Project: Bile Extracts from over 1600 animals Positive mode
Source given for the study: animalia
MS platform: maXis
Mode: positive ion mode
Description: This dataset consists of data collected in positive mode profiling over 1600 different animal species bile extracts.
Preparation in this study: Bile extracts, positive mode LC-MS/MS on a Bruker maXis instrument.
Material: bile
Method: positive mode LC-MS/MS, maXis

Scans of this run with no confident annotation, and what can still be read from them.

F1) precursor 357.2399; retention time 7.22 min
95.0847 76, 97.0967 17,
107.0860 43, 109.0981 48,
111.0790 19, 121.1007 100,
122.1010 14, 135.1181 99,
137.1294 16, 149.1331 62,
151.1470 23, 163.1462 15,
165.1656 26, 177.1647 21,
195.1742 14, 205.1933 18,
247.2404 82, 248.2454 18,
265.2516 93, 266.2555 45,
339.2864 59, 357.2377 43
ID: Best ion formula, uncertain: C23H33O3+. This scan alone may not settle the call.

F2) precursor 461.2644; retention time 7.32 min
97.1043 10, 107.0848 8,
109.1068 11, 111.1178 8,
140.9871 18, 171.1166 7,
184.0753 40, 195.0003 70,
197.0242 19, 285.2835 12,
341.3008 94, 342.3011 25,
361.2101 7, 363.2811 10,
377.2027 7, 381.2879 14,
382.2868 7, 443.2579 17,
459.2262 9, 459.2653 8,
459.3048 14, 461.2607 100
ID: Low-mass fragments fit 171.1166 C13H15+, 111.1178 C8H15+. No confident formula. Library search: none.

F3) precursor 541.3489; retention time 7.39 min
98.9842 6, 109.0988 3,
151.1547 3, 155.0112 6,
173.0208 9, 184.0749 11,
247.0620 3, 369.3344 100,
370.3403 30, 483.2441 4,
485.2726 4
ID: Probably LPG 20:0, C26H53O9P, as [M+H]+.
Fragment ions: 98.9842 H4O4P+ | 173.0208 C3H10O6P+ | 369.3344 C23H45O3+ (loss of C3H9O6P)

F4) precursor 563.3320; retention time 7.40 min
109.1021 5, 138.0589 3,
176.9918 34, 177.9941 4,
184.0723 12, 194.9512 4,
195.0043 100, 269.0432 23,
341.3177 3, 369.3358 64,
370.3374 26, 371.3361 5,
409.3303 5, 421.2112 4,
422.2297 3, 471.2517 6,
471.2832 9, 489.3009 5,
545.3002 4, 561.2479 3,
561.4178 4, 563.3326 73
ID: Tentatively the lipid LPG 20:0 (C26H53O9P, [M+Na]+).
Fragment ions: 109.1021 C8H13+ | 176.9918 C3H7NaO5P+ | 369.3358 C23H45O3+ (loss of C3H8NaO6P) | 563.3326 precursor

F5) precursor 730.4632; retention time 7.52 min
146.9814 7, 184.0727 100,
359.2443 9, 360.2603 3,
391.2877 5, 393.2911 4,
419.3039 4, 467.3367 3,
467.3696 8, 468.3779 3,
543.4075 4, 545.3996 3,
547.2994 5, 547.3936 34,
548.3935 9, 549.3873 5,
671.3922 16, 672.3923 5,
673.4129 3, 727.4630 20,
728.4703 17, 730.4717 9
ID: Tentatively the lipid PS 32:3 (C38H68NO10P, [M+H]+).
Fragment ions: 184.0727 C5H15NO4P+ | 467.3696 C28H51O5+ | 547.2994 C27H48O9P+ (loss of C11H21NO) | 548.3935 C32H54NO6+ (loss of C6H15O4P) | 671.3922 C35H60O10P+ (loss of C3H9N) | 730.4717 precursor

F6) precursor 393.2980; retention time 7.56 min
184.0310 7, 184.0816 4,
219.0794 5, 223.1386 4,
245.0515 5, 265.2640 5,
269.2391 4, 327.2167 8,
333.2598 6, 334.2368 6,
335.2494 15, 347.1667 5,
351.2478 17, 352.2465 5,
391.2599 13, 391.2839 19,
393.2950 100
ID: Best ion formula, uncertain: C24H41O4+. This scan alone may not settle the call.

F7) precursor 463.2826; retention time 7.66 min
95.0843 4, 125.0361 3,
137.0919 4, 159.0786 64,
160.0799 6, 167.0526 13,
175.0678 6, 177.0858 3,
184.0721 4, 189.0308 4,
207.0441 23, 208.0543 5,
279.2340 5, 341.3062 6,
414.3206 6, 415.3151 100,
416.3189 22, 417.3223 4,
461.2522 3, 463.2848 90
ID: Best ion formula, uncertain: C28H40NaO4+. This scan alone may not settle the call.

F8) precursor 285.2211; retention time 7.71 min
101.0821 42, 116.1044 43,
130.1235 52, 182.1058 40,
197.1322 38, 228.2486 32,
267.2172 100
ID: Ion formula C20H29O+; adduct and structure open. This scan alone may not settle the call.

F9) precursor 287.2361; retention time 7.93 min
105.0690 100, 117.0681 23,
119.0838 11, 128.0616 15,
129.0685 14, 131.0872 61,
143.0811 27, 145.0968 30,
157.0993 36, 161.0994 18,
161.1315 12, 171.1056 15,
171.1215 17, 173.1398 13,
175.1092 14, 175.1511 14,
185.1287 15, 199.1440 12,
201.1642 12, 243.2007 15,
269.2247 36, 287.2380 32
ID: Ion formula C20H31O+; adduct and structure open.

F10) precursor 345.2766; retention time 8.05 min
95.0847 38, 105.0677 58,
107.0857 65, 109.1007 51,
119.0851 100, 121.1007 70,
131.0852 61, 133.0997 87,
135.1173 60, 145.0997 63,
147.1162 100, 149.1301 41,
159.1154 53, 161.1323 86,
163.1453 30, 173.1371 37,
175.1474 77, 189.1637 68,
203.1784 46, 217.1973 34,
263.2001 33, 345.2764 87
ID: Probably FA 22:5 methyl ester, C23H36O2, as [M+H]+.
Fragment ions: 95.0847 C7H11+ | 107.0857 C8H11+ | 109.1007 C8H13+ | 119.0851 C9H11+ | 121.1007 C9H13+ | 131.0852 C10H11+ | 133.0997 C10H13+ | 135.1173 C10H15+ | 145.0997 C11H13+ | 147.1162 C11H15+ (loss of C12H22O2) | 159.1154 C12H15+ (loss of C11H22O2) | 161.1323 C12H17+ (loss of C11H20O2) | 175.1474 C13H19+ (loss of C10H18O2) | 189.1637 C14H21+ (loss of C9H16O2) | 203.1784 C15H23+ (loss of C8H14O2) | 263.2001 C17H27O2+ (loss of C6H10) | 345.2764 precursor

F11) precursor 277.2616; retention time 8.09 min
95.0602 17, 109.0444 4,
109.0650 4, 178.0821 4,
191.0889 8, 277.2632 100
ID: Best ion formula, uncertain: C18H33N2+. This scan alone may not settle the call.

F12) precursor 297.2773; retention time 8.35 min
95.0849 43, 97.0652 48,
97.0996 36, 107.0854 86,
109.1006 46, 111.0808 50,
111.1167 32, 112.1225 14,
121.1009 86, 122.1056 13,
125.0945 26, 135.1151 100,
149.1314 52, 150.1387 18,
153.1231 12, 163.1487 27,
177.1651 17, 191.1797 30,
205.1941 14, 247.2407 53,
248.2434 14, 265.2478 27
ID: Tentatively the lipid FA 18:1 methyl ester (C19H36O2, [M+H]+).
Fragment ions: 95.0849 C7H11+ | 97.0652 C6H9O+ | 97.0996 C7H13+ | 107.0854 C8H11+ (loss of C11H26O2) | 109.1006 C8H13+ (loss of C11H24O2) | 111.0808 C7H11O+ (loss of C12H26O) | 111.1167 C8H15+ (loss of C11H22O2) | 121.1009 C9H13+ (loss of C10H24O2) | 125.0945 C8H13O+ (loss of C11H24O) | 135.1151 C10H15+ (loss of C9H22O2) | 149.1314 C11H17+ (loss of C8H20O2) | 163.1487 C12H19+ (loss of C7H18O2) | 247.2407 C18H31+ (loss of CH6O2)

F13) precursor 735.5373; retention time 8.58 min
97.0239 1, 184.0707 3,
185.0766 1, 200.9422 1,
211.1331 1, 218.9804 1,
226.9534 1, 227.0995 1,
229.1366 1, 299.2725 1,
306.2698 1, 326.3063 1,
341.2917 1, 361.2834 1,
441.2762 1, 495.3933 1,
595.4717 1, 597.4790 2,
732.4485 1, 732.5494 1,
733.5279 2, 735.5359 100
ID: Best ion formula, uncertain: C42H76N2O6P+. This scan alone may not settle the call.

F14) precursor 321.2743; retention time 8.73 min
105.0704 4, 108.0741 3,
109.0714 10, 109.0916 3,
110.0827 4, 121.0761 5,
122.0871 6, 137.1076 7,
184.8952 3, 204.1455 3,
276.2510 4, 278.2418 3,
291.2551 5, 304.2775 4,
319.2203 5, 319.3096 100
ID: Best ion formula, uncertain: C19H38NaO2+. Another ion of the same compound would help confirm this. Much of the strong signal is not assigned to this ion.

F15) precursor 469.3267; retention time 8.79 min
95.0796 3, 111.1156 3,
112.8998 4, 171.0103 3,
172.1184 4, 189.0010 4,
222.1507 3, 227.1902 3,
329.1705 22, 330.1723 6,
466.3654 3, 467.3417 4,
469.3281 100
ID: Best ion formula, uncertain: C28H46NaO4+.

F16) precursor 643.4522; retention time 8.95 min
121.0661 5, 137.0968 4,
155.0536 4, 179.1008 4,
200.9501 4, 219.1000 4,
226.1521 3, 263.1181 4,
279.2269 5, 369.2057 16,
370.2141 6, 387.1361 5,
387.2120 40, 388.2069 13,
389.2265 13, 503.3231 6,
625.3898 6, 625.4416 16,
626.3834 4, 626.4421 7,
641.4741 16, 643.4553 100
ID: Neutral losses: H2O to 625.4416. Low-mass fragments fit 137.0968 C9H13O+. No confident formula. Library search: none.

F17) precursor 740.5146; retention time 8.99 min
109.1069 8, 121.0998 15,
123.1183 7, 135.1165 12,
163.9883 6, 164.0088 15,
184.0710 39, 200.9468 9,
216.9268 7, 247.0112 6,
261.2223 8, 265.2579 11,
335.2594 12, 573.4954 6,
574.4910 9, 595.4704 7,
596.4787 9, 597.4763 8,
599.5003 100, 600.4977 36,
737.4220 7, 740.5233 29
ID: Best ion formula, uncertain: C41H75NO8P+.
Fragment ions: 121.0998 C9H13+ | 135.1165 C10H15+ | 164.0088 C4H7NO4P+ | 261.2223 C18H29O+ | 574.4910 C33H69NO4P+ (loss of C8H6O4) | 596.4787 C35H67NO4P+ (loss of C6H8O4) | 599.5003 C39H67O4+ (loss of C2H8NO4P) | 600.4977 C38H66NO4+ (loss of C3H9O4P) | 740.5233 precursor

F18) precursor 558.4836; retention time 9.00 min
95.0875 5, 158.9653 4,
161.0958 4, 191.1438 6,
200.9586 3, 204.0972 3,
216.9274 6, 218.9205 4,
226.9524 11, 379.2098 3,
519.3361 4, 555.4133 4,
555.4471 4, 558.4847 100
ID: Best ion formula, uncertain: C36H64NO3+. This scan alone may not settle the call.

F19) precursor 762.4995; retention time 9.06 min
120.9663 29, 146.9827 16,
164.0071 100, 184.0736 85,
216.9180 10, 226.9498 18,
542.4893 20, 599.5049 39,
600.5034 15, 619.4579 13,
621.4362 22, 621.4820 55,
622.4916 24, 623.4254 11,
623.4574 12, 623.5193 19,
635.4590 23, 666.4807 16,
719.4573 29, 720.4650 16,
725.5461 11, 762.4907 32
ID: Best ion formula, uncertain: C41H74NNaO8P+.
Fragment ions: 164.0071 C2H8NNaO4P+ | 621.4820 C39H66NaO4+ (loss of C2H8NO4P) | 719.4573 C39H69NaO8P+ (loss of C2H5N)

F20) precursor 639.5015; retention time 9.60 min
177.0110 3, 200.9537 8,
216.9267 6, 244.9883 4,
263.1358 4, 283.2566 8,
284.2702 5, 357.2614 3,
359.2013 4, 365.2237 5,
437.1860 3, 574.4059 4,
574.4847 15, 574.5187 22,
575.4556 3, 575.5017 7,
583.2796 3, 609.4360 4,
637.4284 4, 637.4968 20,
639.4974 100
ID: Best ion formula, uncertain: C41H67O5+. This scan alone may not settle the call.

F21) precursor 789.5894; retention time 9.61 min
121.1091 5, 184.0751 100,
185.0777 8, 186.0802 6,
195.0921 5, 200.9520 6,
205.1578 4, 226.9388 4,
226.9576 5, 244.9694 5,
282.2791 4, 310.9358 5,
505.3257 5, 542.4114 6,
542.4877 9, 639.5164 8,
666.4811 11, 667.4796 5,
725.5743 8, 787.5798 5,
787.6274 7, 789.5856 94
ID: Tentatively the lipid SM 41:7;O2 (C46H81N2O6P, [M+H]+).
Fragment ions: 184.0751 C12H10NO+ | 205.1578 C14H21O+ | 282.2791 C18H36NO+ | 666.4811 C38H69NO6P+ (loss of C8H13N) | 667.4796 C37H68N2O6P+ (loss of C9H14) | 725.5743 C45H78N2O3P+ (loss of CH2O2 + H2O) | 789.5856 precursor

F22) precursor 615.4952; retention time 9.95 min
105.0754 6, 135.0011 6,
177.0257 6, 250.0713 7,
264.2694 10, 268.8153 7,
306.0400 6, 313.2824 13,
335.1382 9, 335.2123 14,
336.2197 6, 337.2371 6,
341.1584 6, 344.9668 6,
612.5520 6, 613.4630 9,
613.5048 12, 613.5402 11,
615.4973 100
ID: Best ion formula, uncertain: C37H68NaO5+. This scan alone may not settle the call.
